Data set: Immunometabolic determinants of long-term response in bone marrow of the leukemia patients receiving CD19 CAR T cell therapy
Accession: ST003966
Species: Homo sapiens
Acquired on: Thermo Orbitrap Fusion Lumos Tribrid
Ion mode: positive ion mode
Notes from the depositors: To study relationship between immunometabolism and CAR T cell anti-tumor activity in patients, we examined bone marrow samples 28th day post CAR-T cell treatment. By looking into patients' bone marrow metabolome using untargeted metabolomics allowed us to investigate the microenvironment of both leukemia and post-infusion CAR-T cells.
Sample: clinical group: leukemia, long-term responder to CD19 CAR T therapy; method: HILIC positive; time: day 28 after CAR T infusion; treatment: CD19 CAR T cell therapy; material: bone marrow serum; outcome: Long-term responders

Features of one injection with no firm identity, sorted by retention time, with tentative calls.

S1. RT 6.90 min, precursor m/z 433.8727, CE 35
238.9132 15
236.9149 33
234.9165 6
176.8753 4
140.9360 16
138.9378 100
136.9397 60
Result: Reads as inorganic or metal-containing ion.

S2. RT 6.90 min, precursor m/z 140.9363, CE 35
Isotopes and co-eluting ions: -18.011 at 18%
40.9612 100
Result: Reads as inorganic or metal-containing ion.

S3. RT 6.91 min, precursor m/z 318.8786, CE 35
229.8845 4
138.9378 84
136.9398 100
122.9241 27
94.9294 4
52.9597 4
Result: Reads as inorganic or metal-containing ion. The spectrum may be mixed.

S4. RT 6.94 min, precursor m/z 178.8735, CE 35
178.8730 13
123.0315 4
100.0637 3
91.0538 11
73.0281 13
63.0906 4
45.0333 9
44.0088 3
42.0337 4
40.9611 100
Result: No annotation.

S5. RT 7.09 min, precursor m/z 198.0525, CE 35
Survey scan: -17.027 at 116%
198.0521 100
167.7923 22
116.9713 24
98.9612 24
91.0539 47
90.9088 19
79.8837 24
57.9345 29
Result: Ion formula probably C7H13KNO3+. This ion alone may not settle the call.

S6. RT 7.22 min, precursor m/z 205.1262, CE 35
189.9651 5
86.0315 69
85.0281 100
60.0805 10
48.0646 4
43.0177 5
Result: Composition C9H18NO4+; not identified further. Class: Carboxylic acids and derivatives. What was isolated is the M+1 isotope of that ion. The spectrum may be mixed.

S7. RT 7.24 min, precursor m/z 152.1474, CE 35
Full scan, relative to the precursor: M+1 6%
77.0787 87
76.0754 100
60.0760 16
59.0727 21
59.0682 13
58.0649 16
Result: Composition C6H19N2O2+; not identified further. What was isolated is the M+1 isotope of that ion.

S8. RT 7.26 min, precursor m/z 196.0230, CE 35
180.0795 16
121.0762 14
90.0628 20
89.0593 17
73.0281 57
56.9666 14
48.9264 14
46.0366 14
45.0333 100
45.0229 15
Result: Likely formula C4H7N5O2 ([M+K]+, ion C4H7KN5O2+). This ion alone may not settle the call.

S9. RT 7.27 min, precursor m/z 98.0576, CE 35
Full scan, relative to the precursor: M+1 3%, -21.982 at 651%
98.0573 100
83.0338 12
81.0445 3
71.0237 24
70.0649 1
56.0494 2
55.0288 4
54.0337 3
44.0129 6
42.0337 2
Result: Composition C3H9NNaO+; not identified further. This ion alone may not settle the call.

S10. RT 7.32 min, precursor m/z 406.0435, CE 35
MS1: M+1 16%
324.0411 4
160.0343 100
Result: Likely Pantoprazole sulfide, COc1ccnc(CSc2nc3ccc(OC(F)F)cc3[nH]2)c1OC (C16H15F2N3O3S, [M+K]+). This ion alone may not settle the call.

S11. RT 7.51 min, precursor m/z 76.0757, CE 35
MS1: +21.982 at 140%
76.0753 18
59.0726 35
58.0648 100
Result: Likely Trimethylamine N-oxide, C[N+](C)(C)[O-] (C3H9NO, [M+H]+). Class: Organonitrogen compounds.
Annotated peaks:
  m/z 76.0753 C3H10NO+ (precursor)
  m/z 58.0648 C3H8N+
Possible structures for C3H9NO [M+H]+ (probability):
  Trimethylamine N-oxide, C[N+](C)(C)[O-] (90%)
  not listed (10%)

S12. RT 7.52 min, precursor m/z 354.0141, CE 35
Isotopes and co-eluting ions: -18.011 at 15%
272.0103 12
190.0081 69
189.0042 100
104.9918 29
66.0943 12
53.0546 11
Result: No annotation.

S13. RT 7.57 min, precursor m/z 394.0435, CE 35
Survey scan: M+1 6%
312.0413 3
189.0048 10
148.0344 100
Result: Unassigned.

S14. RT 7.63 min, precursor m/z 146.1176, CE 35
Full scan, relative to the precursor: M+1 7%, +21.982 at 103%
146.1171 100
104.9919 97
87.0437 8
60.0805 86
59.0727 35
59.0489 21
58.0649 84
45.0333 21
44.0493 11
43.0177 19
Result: Composition C7H16NO2+; not identified further. Class: Carboxylic acids and derivatives.
Annotated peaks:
  m/z 146.1171 C7H16NO2+ (precursor)
  m/z 87.0437 C4H7O2+
  m/z 60.0805 C3H10N+
  m/z 59.0489 C3H7O+
  m/z 58.0649 C3H8N+
  m/z 45.0333 C2H5O+
  m/z 44.0493 C2H6N+
  m/z 43.0177 C2H3O+
Possible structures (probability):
  2-carboxypropyl(trimethyl)azanium, CC(C[N+](C)(C)C)C(=O)O as [M]+ (7%)
  2-carboxypropan-2-yl(trimethyl)azanium, CC(C)(C(=O)O)[N+](C)(C)C as [M]+ (7%)
  1-acetyloxyethyl(trimethyl)azanium, CC(=O)OC(C)[N+](C)(C)C as [M]+ (4%)
  1-carboxypropyl(trimethyl)azanium, CCC(C(=O)[O-])[N+](C)(C)C as [M+H]+ (in silico) (3%)
  not listed (79%)

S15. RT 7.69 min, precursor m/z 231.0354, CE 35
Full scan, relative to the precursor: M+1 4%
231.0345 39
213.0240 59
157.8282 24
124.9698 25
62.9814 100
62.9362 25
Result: Reads as inorganic or metal-containing ion.

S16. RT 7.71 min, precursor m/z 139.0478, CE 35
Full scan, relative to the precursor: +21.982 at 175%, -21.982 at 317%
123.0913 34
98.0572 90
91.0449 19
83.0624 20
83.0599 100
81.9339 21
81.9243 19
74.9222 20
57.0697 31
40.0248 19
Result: Composition C4H8N2NaO2+; not identified further. This ion alone may not settle the call.

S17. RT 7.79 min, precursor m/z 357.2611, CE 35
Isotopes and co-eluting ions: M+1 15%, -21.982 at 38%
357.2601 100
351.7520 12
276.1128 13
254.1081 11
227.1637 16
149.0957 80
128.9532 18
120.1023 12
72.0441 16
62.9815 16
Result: By mass alone: 149.0957 C10H13O+, 72.0441 C3H6NO+.

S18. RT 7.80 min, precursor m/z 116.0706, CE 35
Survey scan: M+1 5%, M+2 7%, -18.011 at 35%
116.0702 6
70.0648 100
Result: Likely formula C5H9NO2 ([M+H]+, ion C5H10NO2+). Class: Carboxylic acids and derivatives.
Annotated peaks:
  m/z 116.0702 C5H10NO2+ (precursor)
  m/z 70.0648 C4H8N+
Possible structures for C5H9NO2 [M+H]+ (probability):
  Proline, O=C(O)C1CCCN1 (32%)
  not listed (68%)

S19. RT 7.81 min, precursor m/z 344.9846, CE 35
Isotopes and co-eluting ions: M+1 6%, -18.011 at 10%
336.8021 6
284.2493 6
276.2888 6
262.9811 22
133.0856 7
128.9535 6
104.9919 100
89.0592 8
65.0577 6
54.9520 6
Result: By mass alone: 133.0856 C6H13O3+, 89.0592 C4H9O2+.

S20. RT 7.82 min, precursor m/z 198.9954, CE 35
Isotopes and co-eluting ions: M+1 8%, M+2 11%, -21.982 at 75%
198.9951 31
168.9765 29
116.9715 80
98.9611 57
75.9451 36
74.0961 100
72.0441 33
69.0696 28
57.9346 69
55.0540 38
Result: Unknown.

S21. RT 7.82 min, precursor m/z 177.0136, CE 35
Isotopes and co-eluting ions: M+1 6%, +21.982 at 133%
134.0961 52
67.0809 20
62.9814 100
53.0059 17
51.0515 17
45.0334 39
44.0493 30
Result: Unassigned.

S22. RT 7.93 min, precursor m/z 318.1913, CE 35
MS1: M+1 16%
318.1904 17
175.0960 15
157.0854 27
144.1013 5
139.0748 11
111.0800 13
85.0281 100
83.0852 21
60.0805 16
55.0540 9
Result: Likely the lipid CAR 8:1;O2 (C15H27NO6, [M+H]+).
Annotated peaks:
  m/z 318.1904 C15H28NO6+ (precursor)
  m/z 175.0960 C8H15O4+
  m/z 157.0854 C8H13O3+
  m/z 144.1013 C7H14NO2+
  m/z 139.0748 C8H11O2+
  m/z 111.0800 C7H11O+
  m/z 85.0281 C4H5O2+
  m/z 83.0852 C6H11+
  m/z 60.0805 C3H10N+
  m/z 55.0540 C4H7+

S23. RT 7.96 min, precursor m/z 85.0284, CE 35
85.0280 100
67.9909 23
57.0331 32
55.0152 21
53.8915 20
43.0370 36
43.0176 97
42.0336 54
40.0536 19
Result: Composition C4H5O2+; not identified further. This ion alone may not settle the call.

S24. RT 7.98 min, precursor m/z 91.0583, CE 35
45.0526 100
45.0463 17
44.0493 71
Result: Composition C3H8NO2+; not identified further. What was isolated is the M+1 isotope of that ion.

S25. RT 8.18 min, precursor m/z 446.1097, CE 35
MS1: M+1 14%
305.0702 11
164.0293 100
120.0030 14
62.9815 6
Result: Unassigned.

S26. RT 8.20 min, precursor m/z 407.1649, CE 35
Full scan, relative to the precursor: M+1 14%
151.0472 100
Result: Unassigned.

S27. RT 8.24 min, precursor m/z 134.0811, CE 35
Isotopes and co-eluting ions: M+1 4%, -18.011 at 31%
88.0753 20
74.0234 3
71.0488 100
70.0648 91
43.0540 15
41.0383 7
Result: Likely NC(CCCO)C(=O)O (C5H11NO3, [M+H]+). Class: Carboxylic acids and derivatives.
Annotated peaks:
  m/z 88.0753 C4H10NO+
  m/z 71.0488 C4H7O+
  m/z 70.0648 C4H8N+
  m/z 43.0540 C3H7+
  m/z 41.0383 C3H5+
Possible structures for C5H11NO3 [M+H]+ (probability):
  NC(CCCO)C(=O)O (73%)
  not listed (27%)

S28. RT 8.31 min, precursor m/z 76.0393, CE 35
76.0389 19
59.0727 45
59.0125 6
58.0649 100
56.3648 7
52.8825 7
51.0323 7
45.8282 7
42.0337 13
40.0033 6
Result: Composition C2H6NO2+; not identified further. This scan alone may not settle the call. Much of the strong signal is not assigned to this ion.

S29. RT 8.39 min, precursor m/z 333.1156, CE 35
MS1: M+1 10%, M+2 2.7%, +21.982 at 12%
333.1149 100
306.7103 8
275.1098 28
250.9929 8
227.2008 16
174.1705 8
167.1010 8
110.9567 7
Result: Ion formula probably C12H22NaO9+. This scan alone may not settle the call.

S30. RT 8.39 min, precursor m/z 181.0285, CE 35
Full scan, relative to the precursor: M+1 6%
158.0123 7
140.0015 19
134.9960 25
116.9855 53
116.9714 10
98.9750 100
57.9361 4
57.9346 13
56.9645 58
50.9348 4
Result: Reads as inorganic or metal-containing ion.

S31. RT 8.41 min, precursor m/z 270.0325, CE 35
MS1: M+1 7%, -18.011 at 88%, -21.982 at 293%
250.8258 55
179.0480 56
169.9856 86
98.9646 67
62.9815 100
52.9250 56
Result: Reads as inorganic or metal-containing ion.

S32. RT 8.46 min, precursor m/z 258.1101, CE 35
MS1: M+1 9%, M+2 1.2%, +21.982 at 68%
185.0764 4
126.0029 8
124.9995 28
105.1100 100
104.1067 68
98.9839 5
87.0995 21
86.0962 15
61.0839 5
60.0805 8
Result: Composition C8H21NO6P+; not identified further. Much of the strong signal is not assigned to this ion.

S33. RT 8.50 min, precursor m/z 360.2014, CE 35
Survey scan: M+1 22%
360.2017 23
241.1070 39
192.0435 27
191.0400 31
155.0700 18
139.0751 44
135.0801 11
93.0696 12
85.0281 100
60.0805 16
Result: Ion formula probably C17H30NO7+. Class: Fatty Acyls.
Annotated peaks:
  m/z 360.2017 C17H30NO7+ (precursor)
  m/z 241.1070 C12H17O5+
  m/z 155.0700 C8H11O3+
  m/z 139.0751 C8H11O2+
  m/z 135.0801 C9H11O+
  m/z 93.0696 C7H9+
  m/z 85.0281 C4H5O2+
  m/z 60.0805 C3H10N+

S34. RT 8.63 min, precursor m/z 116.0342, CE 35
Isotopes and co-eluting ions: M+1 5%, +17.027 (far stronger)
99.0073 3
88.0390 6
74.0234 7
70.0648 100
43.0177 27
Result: Composition C4H6NO3+; not identified further. Much of the strong signal is not assigned to this ion.
